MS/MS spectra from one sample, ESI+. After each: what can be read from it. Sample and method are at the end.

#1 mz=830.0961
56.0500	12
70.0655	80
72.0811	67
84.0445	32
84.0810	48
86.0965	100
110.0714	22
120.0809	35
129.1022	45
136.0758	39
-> Fragments with one fitting formula: 136.0758 C8H10NO+, 129.1022 C6H13N2O+, 120.0809 C8H10N+, 110.0714 C5H8N3+, 86.0965 C5H12N+, 84.0810 C5H10N+, 84.0445 C4H6NO+, 72.0811 C4H10N+, 70.0655 C4H8N+, 56.0500 C3H6N+. Possible markers: 136.0758 (tyrosine immonium), 120.0809 (phenylalanine immonium), 110.0714 (histidine immonium). No confident formula. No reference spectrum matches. It comes off at 269 s.

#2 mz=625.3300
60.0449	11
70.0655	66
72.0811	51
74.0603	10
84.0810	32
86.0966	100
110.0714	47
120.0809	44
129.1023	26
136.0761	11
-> Fragments with one fitting formula: 136.0761 C8H10NO+, 129.1023 C6H13N2O+, 120.0809 C8H10N+, 110.0714 C5H8N3+, 86.0966 C5H12N+, 84.0810 C5H10N+, 74.0603 C3H8NO+, 72.0811 C4H10N+, 70.0655 C4H8N+, 60.0449 C2H6NO+. Possible markers: 120.0809 (phenylalanine immonium), 110.0714 (histidine immonium), 86.0966 (leucine or isoleucine immonium). No confident formula. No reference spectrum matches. It comes off at 267 s.

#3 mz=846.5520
78.9575	6 "O3P+"
86.0964	27 "C5H12N+"
100.9275	7
184.0733	100 "C5H15NO4P+"
185.0777	12
422.8951	8
779.9166	8
-> Best ion formula, uncertain: C44H81NO12P+. It comes off at 536 s.

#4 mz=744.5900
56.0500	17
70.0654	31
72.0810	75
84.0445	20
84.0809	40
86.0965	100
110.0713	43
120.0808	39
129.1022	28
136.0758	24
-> Fragments with one fitting formula: 136.0758 C8H10NO+, 129.1022 C6H13N2O+, 120.0808 C8H10N+, 110.0713 C5H8N3+, 86.0965 C5H12N+, 84.0809 C5H10N+, 84.0445 C4H6NO+, 72.0810 C4H10N+, 70.0654 C4H8N+, 56.0500 C3H6N+. Possible markers: 136.0758 (tyrosine immonium), 120.0808 (phenylalanine immonium), 110.0713 (histidine immonium). Formula candidates: C41H82N3O6S+ (100% of fragment height). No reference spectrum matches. It comes off at 281 s.

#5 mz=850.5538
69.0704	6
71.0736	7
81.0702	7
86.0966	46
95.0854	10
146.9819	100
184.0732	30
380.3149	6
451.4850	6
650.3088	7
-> Fragments with one fitting formula: 95.0854 C7H11+, 86.0966 C5H12N+, 81.0702 C6H9+, 69.0704 C5H9+. No confident formula. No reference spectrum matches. It comes off at 460 s.

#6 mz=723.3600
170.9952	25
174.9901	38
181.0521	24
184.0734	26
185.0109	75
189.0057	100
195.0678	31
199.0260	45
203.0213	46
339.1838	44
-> No confident formula. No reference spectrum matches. It comes off at 500 s.

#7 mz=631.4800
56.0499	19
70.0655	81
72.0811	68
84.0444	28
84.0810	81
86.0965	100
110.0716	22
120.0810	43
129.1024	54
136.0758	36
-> Fragments with one fitting formula: 136.0758 C8H10NO+, 129.1024 C6H13N2O+, 120.0810 C8H10N+, 86.0965 C5H12N+, 84.0810 C5H10N+, 84.0444 C4H6NO+, 72.0811 C4H10N+, 70.0655 C4H8N+, 56.0499 C3H6N+. Possible markers: 136.0758 (tyrosine immonium), 120.0810 (phenylalanine immonium), 86.0965 (leucine or isoleucine immonium). No confident formula. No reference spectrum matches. It comes off at 261 s.

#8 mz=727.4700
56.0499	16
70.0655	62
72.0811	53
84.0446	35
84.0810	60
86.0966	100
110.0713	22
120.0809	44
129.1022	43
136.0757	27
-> Fragments with one fitting formula: 136.0757 C8H10NO+, 129.1022 C6H13N2O+, 120.0809 C8H10N+, 110.0713 C5H8N3+, 86.0966 C5H12N+, 84.0810 C5H10N+, 84.0446 C4H6NO+, 72.0811 C4H10N+, 70.0655 C4H8N+, 56.0499 C3H6N+. Possible markers: 136.0757 (tyrosine immonium), 120.0809 (phenylalanine immonium), 110.0713 (histidine immonium). No confident formula. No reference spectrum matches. It comes off at 271 s.

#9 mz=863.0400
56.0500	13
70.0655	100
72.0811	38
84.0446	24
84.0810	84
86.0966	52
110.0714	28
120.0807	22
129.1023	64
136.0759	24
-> Fragments with one fitting formula: 136.0759 C8H10NO+, 129.1023 C6H13N2O+, 120.0807 C8H10N+, 110.0714 C5H8N3+, 86.0966 C5H12N+, 84.0810 C5H10N+, 84.0446 C4H6NO+, 72.0811 C4H10N+, 70.0655 C4H8N+, 56.0500 C3H6N+. Possible markers: 136.0759 (tyrosine immonium), 120.0807 (phenylalanine immonium), 110.0714 (histidine immonium). No confident formula. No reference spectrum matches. It comes off at 258 s.

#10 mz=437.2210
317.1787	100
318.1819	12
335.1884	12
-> Formula candidates: C21H33N4O4S+ (87% of fragment height). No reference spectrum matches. It comes off at 420 s.

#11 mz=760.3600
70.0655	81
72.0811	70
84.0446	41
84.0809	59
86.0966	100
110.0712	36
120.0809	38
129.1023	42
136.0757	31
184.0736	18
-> Fragments with one fitting formula: 136.0757 C8H10NO+, 129.1023 C6H13N2O+, 120.0809 C8H10N+, 110.0712 C5H8N3+, 86.0966 C5H12N+, 84.0809 C5H10N+, 84.0446 C4H6NO+, 72.0811 C4H10N+, 70.0655 C4H8N+. Possible markers: 136.0757 (tyrosine immonium), 120.0809 (phenylalanine immonium), 110.0712 (histidine immonium). No confident formula. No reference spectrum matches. It comes off at 264 s.

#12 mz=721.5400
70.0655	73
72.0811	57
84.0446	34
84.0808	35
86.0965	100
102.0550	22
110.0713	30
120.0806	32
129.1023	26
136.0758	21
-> Fragments with one fitting formula: 136.0758 C8H10NO+, 129.1023 C6H13N2O+, 120.0806 C8H10N+, 110.0713 C5H8N3+, 102.0550 C4H8NO2+, 86.0965 C5H12N+, 84.0808 C5H10N+, 84.0446 C4H6NO+, 72.0811 C4H10N+, 70.0655 C4H8N+. Possible markers: 136.0758 (tyrosine immonium), 120.0806 (phenylalanine immonium), 110.0713 (histidine immonium). No confident formula. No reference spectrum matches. It comes off at 298 s.

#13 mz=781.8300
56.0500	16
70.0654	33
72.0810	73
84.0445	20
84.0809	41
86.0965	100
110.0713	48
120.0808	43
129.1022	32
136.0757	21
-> Fragments with one fitting formula: 136.0757 C8H10NO+, 129.1022 C6H13N2O+, 120.0808 C8H10N+, 110.0713 C5H8N3+, 86.0965 C5H12N+, 84.0809 C5H10N+, 84.0445 C4H6NO+, 72.0810 C4H10N+, 70.0654 C4H8N+, 56.0500 C3H6N+. Possible markers: 136.0757 (tyrosine immonium), 120.0808 (phenylalanine immonium), 110.0713 (histidine immonium). No confident formula. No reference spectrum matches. It comes off at 278 s.

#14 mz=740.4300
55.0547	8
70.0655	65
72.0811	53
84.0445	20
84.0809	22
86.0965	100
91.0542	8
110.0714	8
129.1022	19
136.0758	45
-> Fragments with one fitting formula: 136.0758 C8H10NO+, 129.1022 C6H13N2O+, 110.0714 C5H8N3+, 91.0542 C7H7+, 86.0965 C5H12N+, 84.0809 C5H10N+, 84.0445 C4H6NO+, 72.0811 C4H10N+, 70.0655 C4H8N+, 55.0547 C4H7+. Possible markers: 136.0758 (tyrosine immonium), 84.0809 (lysine or pipecolate immonium), 84.0445 (glutamate or glutamine fragment). No confident formula. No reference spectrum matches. It comes off at 263 s.

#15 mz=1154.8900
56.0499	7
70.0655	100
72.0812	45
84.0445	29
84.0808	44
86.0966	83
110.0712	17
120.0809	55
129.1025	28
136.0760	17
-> Fragments with one fitting formula: 136.0760 C8H10NO+, 129.1025 C6H13N2O+, 120.0809 C8H10N+, 110.0712 C5H8N3+, 86.0966 C5H12N+, 84.0808 C5H10N+, 84.0445 C4H6NO+, 72.0812 C4H10N+, 70.0655 C4H8N+, 56.0499 C3H6N+. Possible markers: 136.0760 (tyrosine immonium), 120.0809 (phenylalanine immonium), 110.0712 (histidine immonium). No confident formula. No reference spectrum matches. It comes off at 276 s.

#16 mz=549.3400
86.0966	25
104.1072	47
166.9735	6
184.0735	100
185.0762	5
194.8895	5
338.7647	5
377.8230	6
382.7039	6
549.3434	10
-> Fragments with one fitting formula: 104.1072 C5H14NO+, 86.0966 C5H12N+. Possible markers: 104.1072 (choline). No confident formula. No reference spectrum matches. It comes off at 392 s.

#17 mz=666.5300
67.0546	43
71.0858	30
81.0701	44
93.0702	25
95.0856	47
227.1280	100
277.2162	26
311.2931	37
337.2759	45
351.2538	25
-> Formula candidates: C39H72NO7+ (91% of fragment height). Assuming C39H72NO7+: main product ions: 351.2538 C21H35O4+, 277.2162 C18H29O2+, 227.1280 C12H19O4+, 95.0856 C7H11+, 93.0702 C7H9+, 81.0701 C6H9+, 71.0858 C5H11+, 67.0546 C5H7+. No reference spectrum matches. It comes off at 549 s.

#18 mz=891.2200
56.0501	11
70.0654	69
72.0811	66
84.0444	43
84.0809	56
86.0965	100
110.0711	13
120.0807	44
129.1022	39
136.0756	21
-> Fragments with one fitting formula: 136.0756 C8H10NO+, 129.1022 C6H13N2O+, 120.0807 C8H10N+, 110.0711 C5H8N3+, 86.0965 C5H12N+, 84.0809 C5H10N+, 84.0444 C4H6NO+, 72.0811 C4H10N+, 70.0654 C4H8N+, 56.0501 C3H6N+. Possible markers: 136.0756 (tyrosine immonium), 120.0807 (phenylalanine immonium), 86.0965 (leucine or isoleucine immonium). No confident formula. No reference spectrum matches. It comes off at 338 s.

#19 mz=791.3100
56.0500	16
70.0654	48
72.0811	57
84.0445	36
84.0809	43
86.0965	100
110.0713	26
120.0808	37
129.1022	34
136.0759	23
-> Fragments with one fitting formula: 136.0759 C8H10NO+, 129.1022 C6H13N2O+, 120.0808 C8H10N+, 110.0713 C5H8N3+, 86.0965 C5H12N+, 84.0809 C5H10N+, 84.0445 C4H6NO+, 72.0811 C4H10N+, 70.0654 C4H8N+, 56.0500 C3H6N+. Possible markers: 136.0759 (tyrosine immonium), 120.0808 (phenylalanine immonium), 110.0713 (histidine immonium). No confident formula. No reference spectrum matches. It comes off at 281 s.

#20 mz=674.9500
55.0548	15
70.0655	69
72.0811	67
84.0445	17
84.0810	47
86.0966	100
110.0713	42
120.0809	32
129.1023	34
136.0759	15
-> Fragments with one fitting formula: 136.0759 C8H10NO+, 129.1023 C6H13N2O+, 120.0809 C8H10N+, 110.0713 C5H8N3+, 86.0966 C5H12N+, 84.0810 C5H10N+, 84.0445 C4H6NO+, 72.0811 C4H10N+, 70.0655 C4H8N+, 55.0548 C4H7+. Possible markers: 136.0759 (tyrosine immonium), 120.0809 (phenylalanine immonium), 110.0713 (histidine immonium). No confident formula. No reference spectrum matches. It comes off at 268 s.

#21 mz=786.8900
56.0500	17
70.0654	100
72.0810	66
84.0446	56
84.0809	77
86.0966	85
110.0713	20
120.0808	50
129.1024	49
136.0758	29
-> Fragments with one fitting formula: 136.0758 C8H10NO+, 129.1024 C6H13N2O+, 120.0808 C8H10N+, 110.0713 C5H8N3+, 86.0966 C5H12N+, 84.0809 C5H10N+, 84.0446 C4H6NO+, 72.0810 C4H10N+, 70.0654 C4H8N+, 56.0500 C3H6N+. Possible markers: 136.0758 (tyrosine immonium), 120.0808 (phenylalanine immonium), 110.0713 (histidine immonium). No confident formula. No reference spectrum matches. It comes off at 253 s.

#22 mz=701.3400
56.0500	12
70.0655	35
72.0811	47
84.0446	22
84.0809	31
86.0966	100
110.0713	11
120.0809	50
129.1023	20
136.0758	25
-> Fragments with one fitting formula: 136.0758 C8H10NO+, 129.1023 C6H13N2O+, 120.0809 C8H10N+, 110.0713 C5H8N3+, 86.0966 C5H12N+, 84.0809 C5H10N+, 84.0446 C4H6NO+, 72.0811 C4H10N+, 70.0655 C4H8N+, 56.0500 C3H6N+. Possible markers: 136.0758 (tyrosine immonium), 120.0809 (phenylalanine immonium), 86.0966 (leucine or isoleucine immonium). No confident formula. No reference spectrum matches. It comes off at 260 s.

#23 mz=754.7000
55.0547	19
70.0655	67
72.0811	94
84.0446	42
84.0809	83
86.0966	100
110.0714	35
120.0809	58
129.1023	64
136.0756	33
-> Fragments with one fitting formula: 136.0756 C8H10NO+, 129.1023 C6H13N2O+, 120.0809 C8H10N+, 110.0714 C5H8N3+, 86.0966 C5H12N+, 84.0809 C5H10N+, 84.0446 C4H6NO+, 72.0811 C4H10N+, 70.0655 C4H8N+, 55.0547 C4H7+. Possible markers: 136.0756 (tyrosine immonium), 120.0809 (phenylalanine immonium), 110.0714 (histidine immonium). Formula candidates: C45H92N3O5+ (97% of fragment height). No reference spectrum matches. It comes off at 257 s.

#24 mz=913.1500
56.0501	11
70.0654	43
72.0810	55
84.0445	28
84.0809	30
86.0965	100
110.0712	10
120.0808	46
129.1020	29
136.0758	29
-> Fragments with one fitting formula: 136.0758 C8H10NO+, 120.0808 C8H10N+, 110.0712 C5H8N3+, 86.0965 C5H12N+, 84.0809 C5H10N+, 84.0445 C4H6NO+, 72.0810 C4H10N+, 70.0654 C4H8N+, 56.0501 C3H6N+. Possible markers: 136.0758 (tyrosine immonium), 120.0808 (phenylalanine immonium), 86.0965 (leucine or isoleucine immonium). No confident formula. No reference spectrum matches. It comes off at 349 s.

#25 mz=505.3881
67.0546	61 "C5H7+"
69.0702	42 "C5H9+"
81.0701	100 "C6H9+"
83.0856	31 "C6H11+"
93.0700	48 "C7H9+"
95.0855	50 "C7H11+"
107.0858	38 "C8H11+"
121.1012	38 "C9H13+"
149.1326	41 "C11H17+"
505.3912	51 "C31H53O5+ precursor"
-> Best ion formula, uncertain: C31H53O5+. It comes off at 550 s.

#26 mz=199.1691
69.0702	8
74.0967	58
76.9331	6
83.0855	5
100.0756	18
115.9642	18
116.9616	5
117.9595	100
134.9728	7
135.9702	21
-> C12H23O2+; most likely C12H22O2 as [M+H]+. No structure assigned. Much of the strong signal is not assigned to this ion. It comes off at 431 s.

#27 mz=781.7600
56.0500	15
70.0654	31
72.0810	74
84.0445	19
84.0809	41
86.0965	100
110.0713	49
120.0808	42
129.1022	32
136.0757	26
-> Fragments with one fitting formula: 136.0757 C8H10NO+, 129.1022 C6H13N2O+, 120.0808 C8H10N+, 110.0713 C5H8N3+, 86.0965 C5H12N+, 84.0809 C5H10N+, 84.0445 C4H6NO+, 72.0810 C4H10N+, 70.0654 C4H8N+, 56.0500 C3H6N+. Possible markers: 136.0757 (tyrosine immonium), 120.0808 (phenylalanine immonium), 110.0713 (histidine immonium). No confident formula. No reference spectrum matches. It comes off at 279 s.

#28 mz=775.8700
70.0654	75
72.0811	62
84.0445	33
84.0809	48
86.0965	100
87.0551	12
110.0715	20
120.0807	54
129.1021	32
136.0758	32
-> Fragments with one fitting formula: 136.0758 C8H10NO+, 129.1021 C6H13N2O+, 120.0807 C8H10N+, 110.0715 C5H8N3+, 87.0551 C3H7N2O+, 86.0965 C5H12N+, 84.0809 C5H10N+, 84.0445 C4H6NO+, 72.0811 C4H10N+, 70.0654 C4H8N+. Possible markers: 136.0758 (tyrosine immonium), 120.0807 (phenylalanine immonium), 110.0715 (histidine immonium). No confident formula. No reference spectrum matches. It comes off at 289 s.

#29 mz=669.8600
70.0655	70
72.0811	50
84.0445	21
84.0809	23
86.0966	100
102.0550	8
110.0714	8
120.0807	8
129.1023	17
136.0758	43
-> Fragments with one fitting formula: 136.0758 C8H10NO+, 129.1023 C6H13N2O+, 120.0807 C8H10N+, 110.0714 C5H8N3+, 102.0550 C4H8NO2+, 86.0966 C5H12N+, 84.0809 C5H10N+, 84.0445 C4H6NO+, 72.0811 C4H10N+, 70.0655 C4H8N+. Possible markers: 136.0758 (tyrosine immonium), 86.0966 (leucine or isoleucine immonium), 84.0809 (lysine or pipecolate immonium). No confident formula. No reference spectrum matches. It comes off at 263 s.

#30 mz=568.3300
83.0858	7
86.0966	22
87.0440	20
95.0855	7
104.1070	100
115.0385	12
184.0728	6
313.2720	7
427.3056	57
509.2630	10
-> Fragments with one fitting formula: 115.0385 C5H7O3+, 104.1070 C5H14NO+, 95.0855 C7H11+, 87.0440 C4H7O2+, 86.0966 C5H12N+, 83.0858 C6H11+. Possible markers: 104.1070 (choline). No confident formula. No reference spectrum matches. It comes off at 382 s.

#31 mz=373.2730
59.9110	5
95.0855	6 "C7H11+"
199.1912	6
218.9480	8
234.8779	6
355.2641	100 "C24H35O2+ loss of H2O"
356.2650	7
373.2760	14 "C24H37O3+ precursor"
-> Composition C24H37O3+; not identified further. Likely class: Steroids and steroid derivatives. It comes off at 297 s.
Ranked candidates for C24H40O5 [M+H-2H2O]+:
cholic acid, CC(CCC(=O)O)C1CCC2C3C(O)CC4CC(O)CCC4(C)C3CC(O)C12C, p=0.30
none of these, p=0.70

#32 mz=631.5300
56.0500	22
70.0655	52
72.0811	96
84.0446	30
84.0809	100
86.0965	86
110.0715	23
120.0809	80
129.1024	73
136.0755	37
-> Fragments with one fitting formula: 136.0755 C8H10NO+, 129.1024 C6H13N2O+, 120.0809 C8H10N+, 110.0715 C5H8N3+, 86.0965 C5H12N+, 84.0809 C5H10N+, 84.0446 C4H6NO+, 72.0811 C4H10N+, 70.0655 C4H8N+, 56.0500 C3H6N+. Possible markers: 136.0755 (tyrosine immonium), 120.0809 (phenylalanine immonium), 110.0715 (histidine immonium). No confident formula. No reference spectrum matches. It comes off at 258 s.

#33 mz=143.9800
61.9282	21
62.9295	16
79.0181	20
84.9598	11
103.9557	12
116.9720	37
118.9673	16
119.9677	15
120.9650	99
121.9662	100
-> Likely inorganic or metal-containing ion. It comes off at 456 s.

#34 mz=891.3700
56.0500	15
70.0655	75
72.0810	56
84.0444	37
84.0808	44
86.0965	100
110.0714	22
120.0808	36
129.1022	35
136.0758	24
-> Fragments with one fitting formula: 136.0758 C8H10NO+, 129.1022 C6H13N2O+, 120.0808 C8H10N+, 110.0714 C5H8N3+, 86.0965 C5H12N+, 84.0808 C5H10N+, 84.0444 C4H6NO+, 72.0810 C4H10N+, 70.0655 C4H8N+, 56.0500 C3H6N+. Possible markers: 136.0758 (tyrosine immonium), 120.0808 (phenylalanine immonium), 110.0714 (histidine immonium). No confident formula. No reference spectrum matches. It comes off at 303 s.

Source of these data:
Source: Mus musculus
MS platform: Q Exactive
Preparation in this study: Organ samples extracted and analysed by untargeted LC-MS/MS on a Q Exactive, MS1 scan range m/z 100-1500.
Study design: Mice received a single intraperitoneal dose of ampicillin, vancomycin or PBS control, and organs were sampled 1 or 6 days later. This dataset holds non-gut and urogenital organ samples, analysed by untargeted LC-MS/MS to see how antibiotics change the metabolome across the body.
Run details: sex: female; material: thymus
Title: ABX 3D Mouse Plates 22-28
Repository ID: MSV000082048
